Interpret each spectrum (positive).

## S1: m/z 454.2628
Tall, > 33 %	89.060 / 133.086 / 149.133 [C11H17+] / 167.143 [C11H19O+] / 211.170 [C13H23O2+] / 239.149 / 405.285
Medium, 8–33 %	93.070 [C7H9+] / 99.044 [C5H7O2+] / 256.137 [C13H22NO2S+]
Annotation: Tentative composition C24H40NO5S+. Estimated probability 0.52. Retention time: 570 s.

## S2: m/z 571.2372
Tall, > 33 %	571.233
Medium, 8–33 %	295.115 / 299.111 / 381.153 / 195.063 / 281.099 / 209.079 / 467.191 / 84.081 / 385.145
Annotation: Small ions: 84.081 C5H10N+. Commonly read as 84.081 (lysine or pipecolate immonium), though other structures fit. Retention time: 559 s.

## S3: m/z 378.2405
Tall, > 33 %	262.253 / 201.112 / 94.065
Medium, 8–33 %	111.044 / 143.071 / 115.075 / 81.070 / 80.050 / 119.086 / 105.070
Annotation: Tentative composition C18H37NO5P+. Retention time: 566 s.

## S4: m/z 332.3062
Tall, > 33 %	112.112 [C7H14N+]
Medium, 8–33 %	332.301
Short, ≤ 8 %	221.202 [C14H25N2+]
Annotation: Tentative composition C21H38N3+. Estimated probability 0.81. Retention time: 564 s.

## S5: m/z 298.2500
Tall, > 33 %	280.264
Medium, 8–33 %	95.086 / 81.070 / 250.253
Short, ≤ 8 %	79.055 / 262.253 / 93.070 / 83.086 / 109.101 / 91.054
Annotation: Small ions: 109.101 C8H13+, 95.086 C7H11+, 93.070 C7H9+, 83.086 C6H11+, 81.070 C6H9+, 79.055 C6H7+. Retention time: 576 s.

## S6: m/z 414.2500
Tall, > 33 %	177.128 [C12H17O+] / 263.165 [C16H23O3+] / 207.102 [C12H15O3+]
Medium, 8–33 %	87.044 [C4H7O2+] / 121.065 [C8H9O+] / 115.076 [C6H11O2+] / 81.070 [C6H9+] / 119.086 [C9H11+] / 95.086 [C7H11+] / 93.070 [C7H9+]
Annotation: Ion C21H36NO7+, likely [M+NH4]+ of C21H32O7; structure open. Estimated probability 0.82. Retention time: 587 s.

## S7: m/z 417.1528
Tall, > 33 %	417.151 [C20H26NaO8+ (precursor)]
Medium, 8–33 %	107.086 [C8H11+] / 303.084 [C14H16NaO6+] / 133.102 [C10H13+] / 81.070 [C6H9+] / 115.076 [C6H11O2+] / 119.086 [C9H11+] / 95.086 [C7H11+] / 105.070 [C8H9+] / 93.070 [C7H9+]
Annotation: Tentative composition C20H26NaO8+. Estimated probability 0.81. Retention time: 582 s.

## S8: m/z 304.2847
Tall, > 33 %	304.285 [C17H38NO3+ (precursor)] / 118.086 [C5H12NO2+]
Medium, 8–33 %	287.204 / 286.251 / 191.180 [C14H23+] / 209.190 [C14H25O+ (loss of C3H13NO2)] / 135.117 [C10H15+] / 223.133 / 109.101 [C8H13+] / 244.134
Annotation: Tentative composition C17H38NO3+. This scan alone may not settle the call. Estimated probability 0.87. Retention time: 563 s.

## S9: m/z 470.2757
Tall, > 33 %	287.164 / 361.202 [C21H29O5+] / 329.175 / 311.164
Medium, 8–33 %	107.086 [C8H11+] / 269.154 / 357.170 [C21H25O5+] / 315.159 / 283.169 / 193.086 [C11H13O3+]
Annotation: The ion is C24H40NO8+. Estimated probability 0.91. Retention time: 564 s.

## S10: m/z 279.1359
Tall, > 33 %	165.128 [C11H17O+] / 133.101 [C10H13+]
Medium, 8–33 %	219.138 [C14H19O2+ (loss of C3HNa)] / 151.112 [C10H15O+] / 81.034 [C5H5O+] / 147.117 [C11H15+] / 247.133 / 187.112 [C13H15O+ (loss of C4H5NaO)] / 81.070 [C6H9+] / 201.128 [C14H17O+ (loss of C3H3NaO)]
Annotation: Tentative composition C17H20NaO2+. This ion alone may not settle the call. Estimated probability 0.73. Retention time: 569 s.

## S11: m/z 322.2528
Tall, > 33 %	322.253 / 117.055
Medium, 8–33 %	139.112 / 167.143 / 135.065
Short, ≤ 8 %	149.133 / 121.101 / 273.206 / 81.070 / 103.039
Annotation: Small ions: 149.133 C11H17+, 121.101 C9H13+, 117.055 C5H9O3+, 103.039 C4H7O3+, 81.070 C6H9+. Retention time: 565 s.

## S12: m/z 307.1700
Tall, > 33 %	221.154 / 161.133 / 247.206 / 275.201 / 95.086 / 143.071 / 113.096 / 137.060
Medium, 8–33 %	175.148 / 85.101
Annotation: Small ions: 161.133 C12H17+, 143.071 C7H11O3+, 113.096 C7H13O+, 95.086 C7H11+, 85.101 C6H13+. Retention time: 592 s.

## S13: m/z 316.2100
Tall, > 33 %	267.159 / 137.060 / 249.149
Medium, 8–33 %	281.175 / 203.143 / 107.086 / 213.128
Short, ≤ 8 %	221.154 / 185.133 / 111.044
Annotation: Small ions: 111.044 C6H7O2+, 107.086 C8H11+. Retention time: 554 s.

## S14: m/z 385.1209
Tall, > 33 %	367.110 [C21H20O4P+ (loss of H2O)]
Medium, 8–33 %	81.070 [C6H9+] / 95.086 [C7H11+] / 119.086 [C9H11+] / 93.070 [C7H9+] / 268.263 / 107.086 [C8H11+] / 131.086 [C10H11+] / 121.102 [C9H13+] / 109.102 [C8H13+]
Annotation: Ion C21H22O5P+, likely [M+H]+ of C21H21O5P; structure open. This scan alone may not settle the call. Estimated probability 0.88. Retention time: 593 s.

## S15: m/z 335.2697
Tall, > 33 %	335.268 [C20H35N2O2+ (precursor)] / 303.243 [C19H31N2O+ (loss of CH4O)]
Medium, 8–33 %	275.248 [C18H31N2+ (loss of C2H4O2)] / 303.161 / 243.138 / 109.101 [C8H13+]
Short, ≤ 8 %	107.086 [C8H11+] / 257.155 / 95.086 [C7H11+] / 317.177
Annotation: Tentative composition C20H35N2O2+. Estimated probability 0.84. Retention time: 574 s.

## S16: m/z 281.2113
Tall, > 33 %	151.112 [C10H15O+] / 281.210 [C17H29O3+ (precursor)] / 249.185 [C16H25O2+ (loss of CH4O)] / 249.149 / 137.060 [C8H9O2+]
Medium, 8–33 %	99.081 [C6H11O+] / 133.101 [C10H13+] / 147.081 [C10H11O+] / 119.086 [C9H11+] / 95.086 [C7H11+]
Annotation: Ion C17H29O3+, likely [M+H]+ of C17H28O3; structure open. Estimated probability 0.85. Retention time: 559 s.

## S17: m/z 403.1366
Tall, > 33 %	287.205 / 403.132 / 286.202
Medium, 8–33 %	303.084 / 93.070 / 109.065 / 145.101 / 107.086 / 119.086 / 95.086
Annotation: Small ions: 145.101 C11H13+, 119.086 C9H11+, 109.065 C7H9O+, 107.086 C8H11+, 95.086 C7H11+, 93.070 C7H9+. Retention time: 567 s.

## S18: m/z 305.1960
Tall, > 33 %	187.097 [C9H15O4+] / 118.086 / 111.044 [C6H7O2+] / 155.071 [C8H11O3+] / 115.076 [C6H11O2+]
Medium, 8–33 %	89.060 [C4H9O2+] / 119.089 / 100.076 / 129.055 [C6H9O3+] / 203.143 [C14H19O+]
Annotation: Ion C15H29O6+, likely [M+H]+ of C15H28O6; structure open. Likely class: Fatty Acyls. This scan alone may not settle the call. Estimated probability 0.91. Retention time: 561 s.

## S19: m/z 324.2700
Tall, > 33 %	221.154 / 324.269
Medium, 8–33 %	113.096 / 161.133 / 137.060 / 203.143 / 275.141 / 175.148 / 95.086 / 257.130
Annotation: Small ions: 161.133 C12H17+, 113.096 C7H13O+, 95.086 C7H11+. Retention time: 592 s.

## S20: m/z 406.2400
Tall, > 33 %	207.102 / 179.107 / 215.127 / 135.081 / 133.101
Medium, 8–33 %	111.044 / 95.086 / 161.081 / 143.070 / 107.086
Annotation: Small ions: 161.081 C7H13O4+, 143.070 C7H11O3+, 135.081 C9H11O+, 133.101 C10H13+, 111.044 C6H7O2+, 107.086 C8H11+, 95.086 C7H11+. Retention time: 568 s.

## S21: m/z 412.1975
Tall, > 33 %	143.107 [C8H15O2+] / 83.086 [C6H11+] / 111.081 [C7H11O+] / 87.044 [C4H7O2+] / 115.076 [C6H11O2+]
Medium, 8–33 %	217.123 [C14H17O2+] / 161.060 [C10H9O2+]
Short, ≤ 8 %	129.091 [C7H13O2+] / 278.248 / 261.149 [C16H21O3+]
Annotation: Ion C20H30NO8+, likely [M+NH4]+ of C20H26O8; structure open. Estimated probability 0.84. Retention time: 590 s.

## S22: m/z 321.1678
Tall, > 33 %	321.168 [C16H26NaO5+ (precursor)] / 165.128 [C11H17O+]
Medium, 8–33 %	190.095 / 290.168 / 222.121 / 240.131 / 162.100 / 109.101 [C8H13+] / 133.101 [C10H13+] / 208.105
Annotation: Tentative composition C16H26NaO5+. This scan alone may not settle the call. Estimated probability 0.70. Retention time: 555 s.

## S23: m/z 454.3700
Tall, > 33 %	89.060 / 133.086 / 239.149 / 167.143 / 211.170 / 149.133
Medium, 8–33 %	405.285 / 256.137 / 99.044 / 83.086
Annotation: Small ions: 167.143 C11H19O+, 149.133 C11H17+, 133.086 C6H13O3+, 99.044 C5H7O2+, 89.060 C4H9O2+, 83.086 C6H11+. Commonly read as 133.086 (polyethylene glycol unit), 89.060 (polyethylene glycol unit), though other structures fit. Retention time: 570 s.

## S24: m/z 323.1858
Tall, > 33 %	273.149 [C17H21O3+ (loss of CH6O2)] / 291.159 [C17H23O4+ (loss of CH4O)] / 213.128 [C15H17O+] / 245.154 [C16H21O2+ (loss of C2H6O3)] / 171.117 [C13H15+] / 259.133 [C16H19O3+ (loss of C2H8O2)] / 247.170 [C16H23O2+ (loss of C2H4O3)] / 185.133 [C14H17+] / 231.138 [C15H19O2+ (loss of C3H8O3)] / 217.123 [C14H17O2+]
Annotation: Ion C18H27O5+, likely [M+H]+ of C18H26O5; structure open. Estimated probability 0.84. Retention time: 553 s.

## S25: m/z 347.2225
Tall, > 33 %	315.159 / 315.196 [C20H27O3+ (loss of CH4O)] / 81.070 [C6H9+] / 93.070 [C7H9+] / 119.086 [C9H11+]
Medium, 8–33 %	133.101 [C10H13+] / 107.086 [C8H11+] / 95.086 [C7H11+] / 347.222 [C21H31O4+ (precursor)] / 121.101 [C9H13+]
Annotation: Ion C21H31O4+, likely [M+H]+ of C21H30O4; structure open. Estimated probability 0.71. Retention time: 576 s.

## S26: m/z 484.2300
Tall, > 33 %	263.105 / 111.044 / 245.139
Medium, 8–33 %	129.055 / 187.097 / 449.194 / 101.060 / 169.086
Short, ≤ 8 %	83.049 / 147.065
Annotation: Neutral losses: H2O + NH3 to 449.194. Small ions: 129.055 C6H9O3+, 111.044 C6H7O2+, 101.060 C5H9O2+, 83.049 C5H7O+. Candidate ion formulas, none certain: C22H34N3O9+ (score 0.32, explains 98%). Retention time: 571 s.

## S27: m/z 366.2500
Tall, > 33 %	187.097 [C9H15O4+] / 151.097 [C6H15O4+] / 89.060 [C4H9O2+] / 334.247 / 317.176 / 331.191 / 115.076 [C6H11O2+] / 349.203 / 348.270 / 125.060 [C7H9O2+]
Annotation: Tentative composition C17H36NO7+. This ion alone may not settle the call. Estimated probability 0.78. Retention time: 558 s.

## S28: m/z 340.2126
Tall, > 33 %	86.060 / 291.123 / 213.128 [C15H17O+] / 259.133 [C16H19O3+ (loss of C2H11NO2)] / 117.070 [C9H9+] / 241.123 [C16H17O2+ (loss of C2H13NO3)] / 95.086 [C7H11+] / 291.159 [C17H23O4+ (loss of CH7NO)] / 121.101 [C9H13+] / 231.102
Annotation: Tentative composition C18H30NO5+. Estimated probability 0.81. Retention time: 571 s.

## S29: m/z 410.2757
Tall, > 33 %	117.055 [C5H9O3+]
Medium, 8–33 %	89.060 [C4H9O2+] / 195.123 [C8H19O5+] / 183.138 [C11H19O2+] / 139.112 [C9H15O+] / 171.138 [C10H19O2+] / 133.086 [C6H13O3+] / 161.081 [C7H13O4+] / 97.101 [C7H13+]
Short, ≤ 8 %	111.117 [C8H15+]
Annotation: Ion C19H40NO8+, likely [M+NH4]+ of C19H36O8; structure open. Estimated probability 0.85. Retention time: 584 s.

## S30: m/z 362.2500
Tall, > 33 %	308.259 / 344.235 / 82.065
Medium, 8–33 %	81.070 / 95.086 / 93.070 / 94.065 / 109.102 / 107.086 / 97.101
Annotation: Small ions: 109.102 C8H13+, 107.086 C8H11+, 97.101 C7H13+, 95.086 C7H11+, 94.065 C6H8N+, 93.070 C7H9+, 82.065 C5H8N+, 81.070 C6H9+. Retention time: 557 s.

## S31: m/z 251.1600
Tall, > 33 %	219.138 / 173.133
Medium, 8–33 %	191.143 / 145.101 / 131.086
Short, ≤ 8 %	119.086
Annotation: Unassigned. Retention time: 575 s.

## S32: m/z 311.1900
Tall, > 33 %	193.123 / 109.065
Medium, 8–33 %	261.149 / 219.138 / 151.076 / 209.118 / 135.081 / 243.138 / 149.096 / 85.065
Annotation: Small ions: 149.096 C10H13O+, 135.081 C9H11O+, 109.065 C7H9O+, 85.065 C5H9O+. Retention time: 570 s.

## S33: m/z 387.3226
Tall, > 33 %	115.087 [C5H11N2O+]
Medium, 8–33 %	369.312 [C21H41N2O3+ (loss of H2O)] / 387.325 [C21H43N2O4+ (precursor)] / 133.065 [C9H9O+] / 351.301 [C21H39N2O2+ (loss of 2 H2O)] / 81.070 [C6H9+] / 109.065 [C7H9O+]
Short, ≤ 8 %	95.086 [C7H11+] / 193.086 [C11H13O3+] / 151.075 [C9H11O2+]
Annotation: [M+H]+ of C21H42N2O4; a weak lead is 3-hydroxyhexadecanoyl ornithine, CCCCCCCCCCCCCC(O)CC(=O)NC(CCCN)C(=O)O or something close to it. Estimated probability 0.57. Retention time: 560 s.

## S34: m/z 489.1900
Tall, > 33 %	453.210 [C21H34NaO9+ (loss of HCl)] / 489.187 [C21H35ClNaO9+ (precursor)]
Medium, 8–33 %	227.090 [C9H16NaO5+] / 111.044 [C6H7O2+] / 267.121 [C12H20NaO5+] / 263.105 / 187.097 [C9H15O4+] / 129.055 [C6H9O3+]
Short, ≤ 8 %	227.126 [C10H20NaO4+] / 125.096 [C8H13O+]
Annotation: Ion C21H35ClNaO9+, likely [M+Na]+ of C21H35ClO9; structure open. Estimated probability 0.75. Retention time: 572 s.

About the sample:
Source given for the study: environmental samples
Acquired on: Q Exactive
Setting: coral reef, Moorea
Material: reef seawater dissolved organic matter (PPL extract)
Extract: solid-phase extraction (PPL)
Title: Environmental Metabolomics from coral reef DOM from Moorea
